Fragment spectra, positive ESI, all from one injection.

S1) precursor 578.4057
strong (>30%): 578.4057 [C33H56NO7+ precursor]
medium (5-30%): 161.1327 [C12H17+] 255.2108 [C19H27+] 560.3949 [C33H54NO6+ (loss of H2O)]
weak (<5%): 91.0394 [C3H7O3+] 114.0909 [C6H12NO+] 126.1285 [C8H16N+] 145.0506 145.1010 [C11H13+] 147.1170 [C11H15+] 159.1173 [C12H15+] 162.1361 256.2144 273.2215 [C19H29O+] 435.2749 [C25H39O6+] 436.2788 561.3965 576.3901
Which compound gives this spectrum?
Likely CC1CCC2(NC1)OC1CC3C4CCC5CC(OC6OC(CO)C(O)C(O)C6O)CCC5(C)C4CCC3(C)C1C2C or a close isomer (C33H55NO7, [M+H]+). Class: Steroids and steroid derivatives. Retention 4.3 min.
Chance of each structure for C33H55NO7 [M+H]+: 0.71 CC1CCC2(NC1)OC1CC3C4CCC5CC(OC6OC(CO)C(O)C(O)C6O)CCC5(C)C4CCC3(C)C1C2C; 0.29 something else

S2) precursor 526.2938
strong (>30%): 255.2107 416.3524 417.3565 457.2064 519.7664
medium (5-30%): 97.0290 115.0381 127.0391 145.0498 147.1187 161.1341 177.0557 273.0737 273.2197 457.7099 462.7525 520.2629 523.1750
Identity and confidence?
By mass alone: 145.0498 C6H9O4+, 127.0391 C6H7O3+, 97.0290 C5H5O2+. Formula: undetermined. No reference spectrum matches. Retention 4.3 min.

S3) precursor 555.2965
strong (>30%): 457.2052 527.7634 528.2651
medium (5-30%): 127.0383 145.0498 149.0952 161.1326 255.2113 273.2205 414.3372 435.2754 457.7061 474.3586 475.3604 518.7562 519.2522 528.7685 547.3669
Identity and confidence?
By mass alone: 161.1326 C12H17+, 145.0498 C6H9O4+. Formula: undetermined. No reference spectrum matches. Retention 4.3 min.

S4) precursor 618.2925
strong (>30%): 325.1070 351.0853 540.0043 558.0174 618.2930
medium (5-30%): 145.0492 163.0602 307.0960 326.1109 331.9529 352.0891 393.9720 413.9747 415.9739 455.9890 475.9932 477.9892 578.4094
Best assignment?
By mass alone: 163.0602 C6H11O5+. Commonly read as 163.0602 (hexose oxonium), though other structures fit. Formula: undetermined. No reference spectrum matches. Retention 4.4 min.

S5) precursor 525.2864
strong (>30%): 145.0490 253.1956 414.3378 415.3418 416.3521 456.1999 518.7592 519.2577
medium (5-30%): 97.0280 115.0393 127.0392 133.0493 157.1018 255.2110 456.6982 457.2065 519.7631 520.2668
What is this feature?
By mass alone: 157.1018 C12H13+, 127.0392 C6H7O3+, 115.0393 C5H7O3+. Formula: undetermined. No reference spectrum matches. Retention 4.5 min.

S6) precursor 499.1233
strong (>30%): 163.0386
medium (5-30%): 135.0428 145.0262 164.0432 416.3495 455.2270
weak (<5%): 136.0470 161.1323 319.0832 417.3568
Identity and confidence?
Formula: undetermined. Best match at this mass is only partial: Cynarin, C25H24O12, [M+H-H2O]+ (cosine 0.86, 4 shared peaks). Retention 4.6 min.

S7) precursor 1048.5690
strong (>30%): 1048.5696 [C51H86NO21+ precursor]
medium (5-30%): 163.0628 [C9H9NO2+•] 325.1059 [C19H17O5+] 430.3293
What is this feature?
Best ion formula, uncertain: C51H86NO21+. Retention 4.7 min.
Chance of each structure for C51H85NO21 [M+H]+: 0.40 Commersonine, CC1CCC2C(C)C3C(CC4C5CCC6CC(OC7OC(CO)C(OC8OC(CO)C(O)C(OC9OC(CO)C(O)C(O)C9O)C8OC8OC(CO)C(O)C(O)C8O)C(O)C7O)CCC6(C)C5CCC43C)N2C1; 0.60 something else

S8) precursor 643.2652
strong (>30%): 121.0647 [C8H9O+] 201.0546 [C12H9O3+] 259.0959 [C15H15O4+] 323.0934 [C22H13NO2+•] 325.1068 [C19H17O5+] 351.0860 [C20H15O6+] 354.1331 [C20H20NO5+]
medium (5-30%): 163.0399 [C9H7O3+] 260.0991 272.1274 [C16H18NO3+] 297.1133 [C18H17O4+] 307.0963 [C19H15O4+] 319.0566 [C14H11N2O7+] 328.1555 [C19H22NO4+] 352.0880 460.1792 [C30H24N2O3+•] 462.1908 [C27H28NO6+] 488.1699 [C28H26NO7+]
Identity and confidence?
Likely formula C36H38N2O9 ([M+H]+, ion C36H39N2O9+). Retention 4.8 min.
Chance of each structure for C36H38N2O9 [M+H]+: 0.12 COc1cc(C=CC(=O)NCCc2ccc(O)cc2)cc(OC(C(=O)NCCc2ccc(O)cc2)C(O)c2ccc(O)c(OC)c2)c1; 0.08 Cannabisin E, COc1cc(C(O)C(Oc2ccc(C=CC(=O)NCCc3ccc(O)cc3)cc2OC)C(=O)NCCc2ccc(O)cc2)ccc1O; 0.04 COc1cc(C=C(C(=O)NCCc2ccc(O)cc2)C(C(=O)NCCc2ccc(O)cc2)C(O)c2ccc(O)c(OC)c2)ccc1O (in silico); 0.76 something else

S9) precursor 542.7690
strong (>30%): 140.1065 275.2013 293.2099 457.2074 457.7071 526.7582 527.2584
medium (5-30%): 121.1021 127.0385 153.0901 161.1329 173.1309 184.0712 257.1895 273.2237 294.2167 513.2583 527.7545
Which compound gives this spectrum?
By mass alone: 161.1329 C12H17+. Formula: undetermined. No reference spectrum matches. Retention 4.8 min.

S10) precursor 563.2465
strong (>30%): 273.0764 [C15H13O5+] 347.0438 563.2466 [C27H40NaO11+ precursor]
medium (5-30%): 147.0446 [C9H7O2+] 153.0171 274.0789 289.0533 [C9H14NaO9+] 311.0287 315.1921 [C18H28NaO3+] 329.0325 365.0547 366.0565 477.2443 [C24H38NaO8+ (loss of C3H2O3)] 519.2580 [C26H40NaO9+ (loss of CO2)] 520.2604 521.2698
weak (<5%): 163.0387 [C9H7O3+] 271.0412
Best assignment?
Likely formula C27H40O11 ([M+Na]+, ion C27H40NaO11+). Another ion of the same compound would help confirm this. Retention 4.8 min.

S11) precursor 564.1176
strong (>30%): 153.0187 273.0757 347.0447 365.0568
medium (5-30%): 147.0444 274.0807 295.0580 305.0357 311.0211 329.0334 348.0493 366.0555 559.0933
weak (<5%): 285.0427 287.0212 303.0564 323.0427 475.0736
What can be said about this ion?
Candidate ion formulas, none certain: C25H26NO12S+ (score 0.78, explains 96%). If C25H26NO12S+: assigned ions: 329.0334 C13H13O8S+, 323.0427 C11H15O9S+, 311.0211 C13H11O7S+, 303.0564 C8H15O12+, 295.0580 C21H11S+, 285.0427 C12H13O6S+, 273.0757 C15H13O5+, 153.0187 C7H5O4+, 147.0444 C9H7O2+. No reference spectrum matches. Retention 4.8 min.

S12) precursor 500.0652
strong (>30%): 287.9965 334.0021 [C14H8NO7S+]
medium (5-30%): 144.0115 [C5H6NO2S+] 288.9996 290.0083 318.0095 335.0076 352.0132 [C14H10NO8S+] 361.9975 [C15H8NO8S+] 408.0568 454.0594 [C22H16NO8S+ (loss of CH2O2)] 455.0646
weak (<5%): 126.0015 [C5H4NOS+] 285.0768 352.0645 [C19H14NO4S+] 362.9999 380.0625 [C16H14NO10+] 426.0644
What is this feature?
Best ion formula, uncertain: C23H18NO10S+. Retention 4.9 min.

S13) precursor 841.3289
strong (>30%): 163.0401 325.1198 337.1178 [C19H17N2O4+] 472.1870 [C27H26N3O5+] 490.1952 [C24H30N2O9+•] 626.2484 [C35H36N3O8+] 627.2492 652.2299 [C36H34N3O9+] 653.2350 684.2546 [C37H38N3O10+] 685.2579
medium (5-30%): 148.0755 [C9H10NO+] 166.0864 [C9H12NO2+] 487.1496 [C27H23N2O7+] 789.2752 [C43H41N4O11+ (loss of CH8O2)] 809.2983 810.3079 [C43H46N4O12+•] 841.3265 [C44H49N4O13+ precursor]
What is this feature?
Best ion formula, uncertain: C44H49N4O13+. Retention 5.0 min.

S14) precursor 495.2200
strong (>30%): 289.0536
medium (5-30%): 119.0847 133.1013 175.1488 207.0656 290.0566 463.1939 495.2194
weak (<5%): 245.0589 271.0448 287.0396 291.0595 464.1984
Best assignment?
Neutral losses: CH4O to 463.1939. By mass alone: 133.1013 C10H13+. Candidate ion formulas, none certain: C23H36NaO10+ (score 0.44, explains 79%). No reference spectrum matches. Retention 5.1 min.

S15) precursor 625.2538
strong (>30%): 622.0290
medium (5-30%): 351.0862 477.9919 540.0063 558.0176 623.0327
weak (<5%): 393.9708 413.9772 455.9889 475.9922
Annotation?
Best ion formula, uncertain: C36H37N2O8+. Much of the strong signal is not assigned to this ion. Retention 5.2 min.

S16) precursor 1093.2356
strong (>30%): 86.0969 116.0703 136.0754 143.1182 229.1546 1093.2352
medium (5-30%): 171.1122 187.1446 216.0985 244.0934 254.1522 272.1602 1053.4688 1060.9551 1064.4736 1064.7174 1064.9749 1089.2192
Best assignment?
By mass alone: 143.1182 C7H15N2O+, 136.0754 C8H10NO+, 116.0703 C5H10NO2+, 86.0969 C5H12N+. Commonly read as 136.0754 (tyrosine immonium), 86.0969 (leucine or isoleucine immonium), though other structures fit. Formula: undetermined. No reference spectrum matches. Retention 5.3 min.

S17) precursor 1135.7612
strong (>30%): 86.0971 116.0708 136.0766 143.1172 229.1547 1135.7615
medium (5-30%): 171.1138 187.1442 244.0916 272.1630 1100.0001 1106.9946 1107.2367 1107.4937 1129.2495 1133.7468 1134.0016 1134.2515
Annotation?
By mass alone: 116.0708 C5H10NO2+, 86.0971 C5H12N+. Commonly read as 86.0971 (leucine or isoleucine immonium), though other structures fit. Formula: undetermined. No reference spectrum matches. Retention 5.3 min.

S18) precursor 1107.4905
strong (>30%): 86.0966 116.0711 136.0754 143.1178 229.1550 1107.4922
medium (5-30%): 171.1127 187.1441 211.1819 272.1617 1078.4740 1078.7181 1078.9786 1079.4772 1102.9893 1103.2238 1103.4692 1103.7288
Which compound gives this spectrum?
By mass alone: 171.1127 C8H15N2O2+, 143.1178 C7H15N2O+, 136.0754 C8H10NO+, 116.0711 C5H10NO2+, 86.0966 C5H12N+. Commonly read as 136.0754 (tyrosine immonium), 86.0966 (leucine or isoleucine immonium), though other structures fit. Formula: undetermined. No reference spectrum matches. Retention 5.3 min.

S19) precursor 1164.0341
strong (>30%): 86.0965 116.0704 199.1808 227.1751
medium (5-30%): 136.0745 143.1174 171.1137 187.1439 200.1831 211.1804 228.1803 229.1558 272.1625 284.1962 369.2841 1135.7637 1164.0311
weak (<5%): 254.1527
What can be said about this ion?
By mass alone: 116.0704 C5H10NO2+, 86.0965 C5H12N+. Commonly read as 86.0965 (leucine or isoleucine immonium), though other structures fit. Formula: undetermined. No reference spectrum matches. Retention 5.4 min.

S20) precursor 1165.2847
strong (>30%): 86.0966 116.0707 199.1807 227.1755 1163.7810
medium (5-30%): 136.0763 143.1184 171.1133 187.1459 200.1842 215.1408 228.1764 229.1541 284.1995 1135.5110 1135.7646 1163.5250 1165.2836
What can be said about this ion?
By mass alone: 171.1133 C8H15N2O2+, 143.1184 C7H15N2O+, 136.0763 C8H10NO+, 116.0707 C5H10NO2+, 86.0966 C5H12N+. Commonly read as 136.0763 (tyrosine immonium), 86.0966 (leucine or isoleucine immonium), though other structures fit. Formula: undetermined. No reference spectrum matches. Retention 5.4 min.

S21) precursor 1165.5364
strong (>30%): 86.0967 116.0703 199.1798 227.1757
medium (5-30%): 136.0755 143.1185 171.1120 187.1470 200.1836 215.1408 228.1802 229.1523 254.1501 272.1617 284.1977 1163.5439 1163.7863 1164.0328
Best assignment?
By mass alone: 143.1185 C7H15N2O+, 136.0755 C8H10NO+, 116.0703 C5H10NO2+, 86.0967 C5H12N+. Commonly read as 86.0967 (leucine or isoleucine immonium), though other structures fit. Formula: undetermined. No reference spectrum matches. Retention 5.4 min.

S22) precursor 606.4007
strong (>30%): 255.2110 [C19H27+] 273.2222 [C19H29O+] 435.2723
medium (5-30%): 142.0851 147.1155 159.1145 161.1326 [C12H17+] 173.1325 [C13H17+] 256.2138 274.2249 436.2773 606.4015 [C34H56NO8+ precursor]
weak (<5%): 97.0278 114.0923 [C6H12NO+] 133.1056 145.0445 162.1375 578.4114
What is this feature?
Best ion formula, uncertain: C34H56NO8+. Class: Steroids and steroid derivatives. Retention 5.6 min.

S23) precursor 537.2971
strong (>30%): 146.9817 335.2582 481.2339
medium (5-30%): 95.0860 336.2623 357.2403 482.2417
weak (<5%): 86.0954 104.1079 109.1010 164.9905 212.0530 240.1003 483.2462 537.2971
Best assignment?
Neutral losses: C4H8 to 481.2339. By mass alone: 95.0860 C7H11+. Formula: undetermined. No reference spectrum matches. Retention 6.4 min.

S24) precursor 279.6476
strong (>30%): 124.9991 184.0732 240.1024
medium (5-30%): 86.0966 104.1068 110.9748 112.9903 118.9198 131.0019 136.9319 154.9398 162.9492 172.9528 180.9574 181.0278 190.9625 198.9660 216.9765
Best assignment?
Formula: undetermined. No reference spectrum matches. Retention 6.7 min.

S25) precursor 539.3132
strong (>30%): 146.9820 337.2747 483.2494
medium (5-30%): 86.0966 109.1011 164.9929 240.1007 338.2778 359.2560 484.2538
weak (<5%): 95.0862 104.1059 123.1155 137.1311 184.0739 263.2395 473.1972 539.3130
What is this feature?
Neutral losses: C4H8 to 483.2494. By mass alone: 109.1011 C8H13+, 86.0966 C5H12N+. Formula: undetermined. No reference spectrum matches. Retention 6.7 min.

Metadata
Source given for the study: food metagenome
Mass spectrometer: maXis
Sample: extract: ethanol; material: tomato; method: C18 reversed-phase UHPLC, maXis Impact, positive mode
Dataset: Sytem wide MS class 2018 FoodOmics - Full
